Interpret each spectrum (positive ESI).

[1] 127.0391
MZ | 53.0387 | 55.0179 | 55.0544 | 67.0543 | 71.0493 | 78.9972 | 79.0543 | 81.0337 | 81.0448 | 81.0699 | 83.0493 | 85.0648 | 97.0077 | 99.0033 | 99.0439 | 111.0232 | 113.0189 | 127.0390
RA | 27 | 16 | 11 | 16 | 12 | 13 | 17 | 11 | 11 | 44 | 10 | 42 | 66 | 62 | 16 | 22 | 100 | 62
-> Tentative composition C6H7O3+. Much of the strong signal is not assigned to this ion. The spectrum may be mixed. Observed at 5.0 min. Collision energy 35.

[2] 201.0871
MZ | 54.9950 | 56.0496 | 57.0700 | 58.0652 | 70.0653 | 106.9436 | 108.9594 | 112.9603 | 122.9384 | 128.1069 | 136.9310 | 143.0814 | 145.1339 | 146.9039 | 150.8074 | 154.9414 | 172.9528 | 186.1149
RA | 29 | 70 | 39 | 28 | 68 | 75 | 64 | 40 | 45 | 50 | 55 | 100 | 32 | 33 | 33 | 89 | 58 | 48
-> Tentative composition C8H13N2O4+. Much of the strong signal is not assigned to this ion. Observed at 5.0 min. Collision energy 35.

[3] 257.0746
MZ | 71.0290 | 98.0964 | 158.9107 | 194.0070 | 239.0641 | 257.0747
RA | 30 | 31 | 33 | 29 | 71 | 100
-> Mass differences fit H2O to 239.0641. [M+Na]+ of C8H14N2O6; best candidate, uncertain: Ethylenediaminetriacetic acid, O=C(O)CNCCN(CC(=O)O)CC(=O)O. This ion alone may not settle the call. Estimated probability 0.66. Observed at 5.1 min. Collision energy 35.

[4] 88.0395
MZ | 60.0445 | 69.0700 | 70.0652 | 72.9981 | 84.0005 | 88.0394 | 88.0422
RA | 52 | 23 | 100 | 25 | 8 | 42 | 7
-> Mass differences fit CO to 60.0445. Tentative composition C3H6NO2+. May be an in-source fragment. The spectrum may be mixed. Observed at 5.1 min. Collision energy 35.

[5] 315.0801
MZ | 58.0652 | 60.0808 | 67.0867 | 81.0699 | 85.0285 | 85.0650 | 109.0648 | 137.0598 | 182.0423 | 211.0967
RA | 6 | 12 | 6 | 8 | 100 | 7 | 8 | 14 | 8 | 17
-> Likely EDTA, O=C(O)CN(CCN(CC(=O)O)CC(=O)O)CC(=O)O (C10H16N2O8, [M+Na]+). This scan alone may not settle the call. Estimated probability 0.75. Observed at 5.1 min. Collision energy 35.
Chance of each structure for C10H16N2O8 [M+Na]+: EDTA, O=C(O)CN(CCN(CC(=O)O)CC(=O)O)CC(=O)O 0.75 | O=CC(O)N(CCN(CC(=O)O)CC(=O)O)CC(=O)O 0.08 | not listed 0.17

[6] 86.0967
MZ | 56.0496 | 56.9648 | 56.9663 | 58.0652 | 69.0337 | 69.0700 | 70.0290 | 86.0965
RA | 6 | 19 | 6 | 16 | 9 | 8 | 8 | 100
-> Mass differences fit NH3 to 69.0700, C2H4 to 58.0652. Tentative composition C5H12N+. This scan alone may not settle the call. The spectrum may be mixed. Observed at 5.1 min. Collision energy 35.

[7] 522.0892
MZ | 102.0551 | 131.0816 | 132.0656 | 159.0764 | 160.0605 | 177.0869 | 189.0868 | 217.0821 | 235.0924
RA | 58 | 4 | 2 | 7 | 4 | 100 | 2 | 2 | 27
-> Low-mass fragments fit 159.0764 C6H11N2O3+, 102.0551 C4H8NO2+. Tentative formulas, best first: C14H26N3O14P2+ 0.24. Observed at 5.1 min. Collision energy 35.

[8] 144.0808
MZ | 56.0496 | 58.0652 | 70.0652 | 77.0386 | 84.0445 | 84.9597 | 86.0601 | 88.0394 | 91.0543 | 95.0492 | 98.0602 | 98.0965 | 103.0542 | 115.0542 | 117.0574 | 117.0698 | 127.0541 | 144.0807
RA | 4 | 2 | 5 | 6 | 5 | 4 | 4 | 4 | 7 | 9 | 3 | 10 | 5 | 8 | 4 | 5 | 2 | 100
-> Mass differences fit NH3 to 127.0541, HCN to 117.0698. Tentative composition C10H10N+. Observed at 5.1 min. Collision energy 35.

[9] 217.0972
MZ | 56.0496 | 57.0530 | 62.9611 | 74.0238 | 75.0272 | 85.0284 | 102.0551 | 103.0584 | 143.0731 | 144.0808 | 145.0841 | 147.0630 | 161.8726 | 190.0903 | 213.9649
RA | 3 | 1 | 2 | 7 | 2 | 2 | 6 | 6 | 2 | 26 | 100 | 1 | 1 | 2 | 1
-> Tentative composition C12H13N2O2+. Much of the strong signal is not assigned to this ion. Observed at 5.1 min. Collision energy 35.

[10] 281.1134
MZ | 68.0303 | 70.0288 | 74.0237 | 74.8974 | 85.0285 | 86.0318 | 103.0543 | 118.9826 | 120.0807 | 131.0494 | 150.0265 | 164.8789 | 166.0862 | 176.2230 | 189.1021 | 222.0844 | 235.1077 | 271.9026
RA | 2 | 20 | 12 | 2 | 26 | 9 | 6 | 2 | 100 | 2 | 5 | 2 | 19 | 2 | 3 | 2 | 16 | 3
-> Mass differences fit CH2O2 to 235.1077. [M+H]+ of C13H16N2O5; best candidate, uncertain: beta-aspartyl-phenylalanine, NC(CC(=O)NC(Cc1ccccc1)C(=O)O)C(=O)O. Estimated probability 0.59. Observed at 5.1 min. Collision energy 35.
Chance of each structure for C13H16N2O5 [M+H]+: beta-aspartyl-phenylalanine, NC(CC(=O)NC(Cc1ccccc1)C(=O)O)C(=O)O 0.59 | Asp-Phe, NC(CC(=O)O)C(=O)NC(Cc1ccccc1)C(=O)O 0.05 | not listed 0.36

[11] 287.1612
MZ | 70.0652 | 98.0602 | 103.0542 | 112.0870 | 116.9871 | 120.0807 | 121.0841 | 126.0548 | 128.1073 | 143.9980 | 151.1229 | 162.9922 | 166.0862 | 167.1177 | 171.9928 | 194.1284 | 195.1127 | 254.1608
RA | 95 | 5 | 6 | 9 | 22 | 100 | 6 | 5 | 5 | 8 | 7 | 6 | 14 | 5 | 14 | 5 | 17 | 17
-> Low-mass fragments fit 120.0807 C8H10N+, 112.0870 C5H10N3+, 70.0652 C4H8N+. Commonly read as 120.0807 (phenylalanine immonium), 70.0652 (proline immonium), though other structures fit. Observed at 5.2 min. Collision energy 35.

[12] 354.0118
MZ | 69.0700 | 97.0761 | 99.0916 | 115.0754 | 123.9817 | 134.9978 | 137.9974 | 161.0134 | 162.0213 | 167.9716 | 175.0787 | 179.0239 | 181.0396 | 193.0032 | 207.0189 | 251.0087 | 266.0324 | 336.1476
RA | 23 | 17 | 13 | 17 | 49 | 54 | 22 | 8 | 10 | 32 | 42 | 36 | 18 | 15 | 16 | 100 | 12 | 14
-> Low-mass fragments fit 115.0754 C6H11O2+, 97.0761 C5H9N2+, 69.0700 C5H9+. Observed at 5.2 min. Collision energy 35.

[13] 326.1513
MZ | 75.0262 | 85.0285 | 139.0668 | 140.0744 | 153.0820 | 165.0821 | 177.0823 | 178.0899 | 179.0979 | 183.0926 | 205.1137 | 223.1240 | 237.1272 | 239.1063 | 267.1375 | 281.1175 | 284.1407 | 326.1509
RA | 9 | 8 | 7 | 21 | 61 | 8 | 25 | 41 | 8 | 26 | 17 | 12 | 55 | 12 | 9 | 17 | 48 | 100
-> Mass differences fit C2H2O to 284.1407. Tentative composition C15H21FN3O4+. Estimated probability 0.64. Observed at 5.2 min. Collision energy 35.
Chance of each structure for C15H20FN3O4 [M+H]+: CC(=O)NCC1CN(c2ccc(N(C)CCO)c(F)c2)C(=O)O1 (in silico) 0.11 | CC(=O)NCC1CN(c2ccc(NCCCO)c(F)c2)C(=O)O1 (in silico) 0.05 | not listed 0.84

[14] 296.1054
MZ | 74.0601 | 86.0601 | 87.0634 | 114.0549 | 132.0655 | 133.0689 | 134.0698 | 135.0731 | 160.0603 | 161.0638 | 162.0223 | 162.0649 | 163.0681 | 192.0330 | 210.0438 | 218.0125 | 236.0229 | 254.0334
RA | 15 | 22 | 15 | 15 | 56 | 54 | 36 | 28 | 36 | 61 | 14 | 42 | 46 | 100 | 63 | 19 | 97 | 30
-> Low-mass fragments fit 132.0655 C5H10NO3+, 114.0549 C5H8NO2+, 86.0601 C4H8NO+. Observed at 5.3 min. Collision energy 35.

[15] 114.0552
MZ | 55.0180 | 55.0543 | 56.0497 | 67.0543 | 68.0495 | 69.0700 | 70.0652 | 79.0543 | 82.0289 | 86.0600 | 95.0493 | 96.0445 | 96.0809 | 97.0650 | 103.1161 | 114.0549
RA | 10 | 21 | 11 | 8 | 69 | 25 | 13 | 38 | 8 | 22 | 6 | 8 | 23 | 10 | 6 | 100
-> Mass differences fit CO to 86.0600, CH2O2 to 68.0495. Likely formula C5H7NO2 ([M+H]+, ion C5H8NO2+). Estimated probability 0.84. The spectrum may be mixed. Observed at 5.3 min. Collision energy 35.

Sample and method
MS platform: Thermo Orbitrap ID-X tribrid
Sample: run type: pooled QC; material: Blood (plasma); chromatography: Reversed phase; Thermo Accucore C18 (100 2.1mm, 2.6um)
Dataset: Metabolomics of COVID patients
